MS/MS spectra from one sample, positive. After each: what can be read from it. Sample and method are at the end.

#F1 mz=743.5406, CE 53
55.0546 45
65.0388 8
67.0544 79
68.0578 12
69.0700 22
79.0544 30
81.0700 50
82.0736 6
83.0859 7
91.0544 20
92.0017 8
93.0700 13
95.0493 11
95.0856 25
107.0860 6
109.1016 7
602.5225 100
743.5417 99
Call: Ion formula C41H77NO8P+; adduct and structure open. Class: Glycerophospholipids. The selected precursor is its M+1 isotope peak. Confidence 0.98. It comes off at 6.7 min.

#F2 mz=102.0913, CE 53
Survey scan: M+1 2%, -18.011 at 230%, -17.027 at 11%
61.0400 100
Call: Tentative composition C5H12NO+. Much of the strong signal is not assigned to this ion. It comes off at 6.8 min.

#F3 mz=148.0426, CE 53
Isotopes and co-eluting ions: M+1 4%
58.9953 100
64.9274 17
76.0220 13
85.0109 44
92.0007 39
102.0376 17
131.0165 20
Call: Ion C5H10NO2S+, likely [M+H]+ of C5H9NO2S; structure open. Class: Carboxylic acids and derivatives. Confidence 0.88. It comes off at 6.7 min.
Possible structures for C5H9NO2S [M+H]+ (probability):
- S-Vinylcysteine, C=CSCC(N)C(=O)O, p=0.09
- 2-methyl-1,3-thiazolidine-4-carboxylic acid, CC1NC(C(=O)O)CS1, p=0.07
- 2-amino-5-sulfanylidenepentanoic acid, NC(CCC=S)C(=O)O, p=0.05
- something else, p=0.79
Annotated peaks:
- 58.9953 = C2H3S+ (loss of C3H7NO2)
- 76.0220 = C2H6NS+ (loss of C3H4O2)
- 85.0109 = C4H5S+ (loss of CH5NO2)
- 102.0376 = C4H8NS+ (loss of CH2O2)
- 131.0165 = C5H7O2S+ (loss of NH3)

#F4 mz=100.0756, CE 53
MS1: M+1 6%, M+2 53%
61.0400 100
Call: Tentative composition C5H10NO+. Much of the strong signal is not assigned to this ion. It comes off at 6.7 min.

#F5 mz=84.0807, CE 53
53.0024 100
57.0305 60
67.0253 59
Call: Tentative composition C5H10N+. The spectrum may be mixed. It comes off at 6.8 min.

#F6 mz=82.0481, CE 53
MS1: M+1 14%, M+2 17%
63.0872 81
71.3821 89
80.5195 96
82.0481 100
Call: Ion formula C4H5N2+; adduct and structure open. The selected precursor is its M+1 isotope peak. It comes off at 6.8 min.

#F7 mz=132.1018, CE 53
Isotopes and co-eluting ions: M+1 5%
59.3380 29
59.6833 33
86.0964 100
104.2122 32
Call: Ion C6H14NO2+, likely [M+H]+ of C6H13NO2; structure open. Class: Carboxylic acids and derivatives. A better scan would help confirm this. Confidence 0.80. It comes off at 6.8 min.
Possible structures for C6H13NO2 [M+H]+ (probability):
- Leucine, CC(C)CC(N)C(=O)O, p=0.20
- Isoleucine, CCC(C)C(N)C(=O)O, p=0.07
- something else, p=0.73
Annotated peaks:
- 86.0964 = C5H12N+ (loss of CH2O2)

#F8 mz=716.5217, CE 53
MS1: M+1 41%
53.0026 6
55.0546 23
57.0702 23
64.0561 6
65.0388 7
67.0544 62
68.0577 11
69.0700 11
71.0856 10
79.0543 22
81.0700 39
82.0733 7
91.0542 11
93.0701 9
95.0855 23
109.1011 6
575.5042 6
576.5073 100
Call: Tentative composition C39H75NO8P+. Confidence 0.80. It comes off at 6.8 min.
Annotated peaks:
- 53.0026 = C3HO+
- 55.0546 = C4H7+
- 57.0702 = C4H9+
- 65.0388 = C5H5+
- 67.0544 = C5H7+
- 69.0700 = C5H9+
- 71.0856 = C5H11+
- 79.0543 = C6H7+
- 81.0700 = C6H9+
- 91.0542 = C7H7+
- 93.0701 = C7H9+
- 95.0855 = C7H11+
- 109.1011 = C8H13+
- 575.5042 = C37H67O4+

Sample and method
Mass spectrometer: Thermo Q Exactive Orbitrap
Run type: pooled QC
Run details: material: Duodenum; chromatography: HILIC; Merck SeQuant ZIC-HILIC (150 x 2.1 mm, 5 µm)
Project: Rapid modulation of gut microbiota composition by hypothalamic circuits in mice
